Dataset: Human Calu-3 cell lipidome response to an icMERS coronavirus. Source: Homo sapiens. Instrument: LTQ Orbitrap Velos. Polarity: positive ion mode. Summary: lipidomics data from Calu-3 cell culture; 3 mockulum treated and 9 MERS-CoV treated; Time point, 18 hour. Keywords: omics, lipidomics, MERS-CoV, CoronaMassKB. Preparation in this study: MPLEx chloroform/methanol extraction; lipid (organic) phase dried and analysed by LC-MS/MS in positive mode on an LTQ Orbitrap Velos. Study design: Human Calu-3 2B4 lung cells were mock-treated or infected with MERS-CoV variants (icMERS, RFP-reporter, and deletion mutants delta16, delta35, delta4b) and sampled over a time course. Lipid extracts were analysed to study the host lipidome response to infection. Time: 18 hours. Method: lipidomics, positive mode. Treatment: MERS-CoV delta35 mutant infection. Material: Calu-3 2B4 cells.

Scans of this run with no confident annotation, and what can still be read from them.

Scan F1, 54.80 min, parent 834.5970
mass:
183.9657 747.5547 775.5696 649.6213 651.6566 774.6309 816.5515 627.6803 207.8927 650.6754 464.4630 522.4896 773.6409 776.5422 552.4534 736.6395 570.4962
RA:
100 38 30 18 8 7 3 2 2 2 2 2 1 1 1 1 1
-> Ion formula probably C48H85NO8P+. A better scan would help confirm this.

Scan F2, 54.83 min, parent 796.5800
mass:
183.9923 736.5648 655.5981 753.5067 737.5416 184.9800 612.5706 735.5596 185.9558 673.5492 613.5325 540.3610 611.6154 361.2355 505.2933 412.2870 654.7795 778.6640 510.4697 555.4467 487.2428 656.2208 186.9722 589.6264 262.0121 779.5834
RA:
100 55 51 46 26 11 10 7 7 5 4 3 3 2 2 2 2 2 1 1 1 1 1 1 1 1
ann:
[C7H5O4P+•] [C43H79NO6P+ loss of C2H4O2] - - - - [C41H74NO2+] - - - - - - - - - - - - - - - - - - -
-> A weak lead: PE 40:4, C45H82NO8P, [M+H]+. A better scan would help confirm this. Confidence 0.66.

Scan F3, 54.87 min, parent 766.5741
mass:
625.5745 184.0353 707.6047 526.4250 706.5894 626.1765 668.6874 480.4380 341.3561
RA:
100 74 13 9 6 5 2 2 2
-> Ion formula probably C44H81NO7P+. A better scan would help confirm this.

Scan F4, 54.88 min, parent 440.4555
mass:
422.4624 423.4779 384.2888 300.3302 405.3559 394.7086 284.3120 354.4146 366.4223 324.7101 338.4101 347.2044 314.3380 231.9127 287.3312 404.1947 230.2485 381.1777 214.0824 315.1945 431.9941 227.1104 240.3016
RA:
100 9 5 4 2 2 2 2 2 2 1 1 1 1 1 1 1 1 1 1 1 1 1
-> Ion formula probably C27H58N3O+. A better scan would help confirm this. Some main peaks are unassigned, so the spectrum may be mixed.

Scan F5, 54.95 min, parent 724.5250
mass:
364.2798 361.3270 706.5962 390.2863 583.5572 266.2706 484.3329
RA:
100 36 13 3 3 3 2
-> Ion formula probably C41H75NO7P+. A better scan would help confirm this.

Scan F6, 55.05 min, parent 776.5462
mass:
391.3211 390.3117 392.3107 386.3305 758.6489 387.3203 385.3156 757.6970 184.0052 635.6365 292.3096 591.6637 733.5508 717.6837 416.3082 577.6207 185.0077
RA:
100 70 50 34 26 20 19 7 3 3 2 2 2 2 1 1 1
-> Ion formula probably C45H77NO7P+. The selected precursor is its M+2 isotope peak. Confidence 0.82.

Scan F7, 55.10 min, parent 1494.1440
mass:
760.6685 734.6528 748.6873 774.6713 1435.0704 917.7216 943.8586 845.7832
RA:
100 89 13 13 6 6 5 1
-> Ion formula probably C80H164N2NaO16P2+. Another ion of the same compound would help confirm this. Some main peaks are unassigned, so the spectrum may be mixed.

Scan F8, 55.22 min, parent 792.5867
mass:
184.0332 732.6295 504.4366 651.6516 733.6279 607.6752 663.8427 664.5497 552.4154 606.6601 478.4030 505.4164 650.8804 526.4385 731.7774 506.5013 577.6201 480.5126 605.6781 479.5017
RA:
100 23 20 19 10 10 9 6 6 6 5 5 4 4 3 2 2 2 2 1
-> Ion formula probably C46H83NO7P+. Some main peaks are unassigned, so the spectrum may be mixed.

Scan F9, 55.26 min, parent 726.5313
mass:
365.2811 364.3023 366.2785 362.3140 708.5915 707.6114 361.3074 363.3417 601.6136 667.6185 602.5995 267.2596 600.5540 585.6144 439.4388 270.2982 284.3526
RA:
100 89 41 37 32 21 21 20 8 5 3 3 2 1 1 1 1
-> Ion formula probably C41H75NO7P+. The selected precursor is its M+2 isotope peak.

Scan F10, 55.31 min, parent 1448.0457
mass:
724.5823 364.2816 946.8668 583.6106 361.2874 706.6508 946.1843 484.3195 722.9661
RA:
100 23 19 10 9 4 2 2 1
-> Ion formula probably C82H149N2O14P2+. Another ion of the same compound would help confirm this. Some main peaks are unassigned, so the spectrum may be mixed.

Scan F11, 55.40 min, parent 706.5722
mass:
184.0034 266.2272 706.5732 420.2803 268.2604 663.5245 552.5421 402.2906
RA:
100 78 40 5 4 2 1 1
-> Ion formula probably C39H81NO7P+. A better scan would help confirm this.

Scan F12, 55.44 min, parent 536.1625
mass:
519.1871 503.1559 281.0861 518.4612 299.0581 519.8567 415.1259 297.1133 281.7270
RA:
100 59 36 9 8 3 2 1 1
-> Reads as siloxane background ion. A better scan would help confirm this. Confidence 0.93.

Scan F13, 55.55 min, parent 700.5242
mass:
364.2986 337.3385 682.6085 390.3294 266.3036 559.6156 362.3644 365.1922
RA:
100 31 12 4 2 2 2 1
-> Composition C39H75NO7P+; not identified further. A better scan would help confirm this. Confidence 0.97.

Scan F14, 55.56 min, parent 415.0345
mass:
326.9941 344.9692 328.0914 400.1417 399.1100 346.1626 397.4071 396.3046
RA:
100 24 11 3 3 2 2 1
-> Reads as inorganic or metal-containing ion. A better scan would help confirm this. Confidence 0.78.

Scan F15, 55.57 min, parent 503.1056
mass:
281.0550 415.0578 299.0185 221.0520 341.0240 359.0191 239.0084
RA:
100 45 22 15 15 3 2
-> Reads as siloxane background ion. A better scan would help confirm this. Confidence 0.93.

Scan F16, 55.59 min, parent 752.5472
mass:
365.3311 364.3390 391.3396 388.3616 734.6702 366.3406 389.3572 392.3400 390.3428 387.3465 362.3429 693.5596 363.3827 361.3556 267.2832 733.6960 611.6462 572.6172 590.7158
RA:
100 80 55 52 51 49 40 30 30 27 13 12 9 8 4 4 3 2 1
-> Ion formula probably C43H77NO7P+. The selected precursor is its M+2 isotope peak.
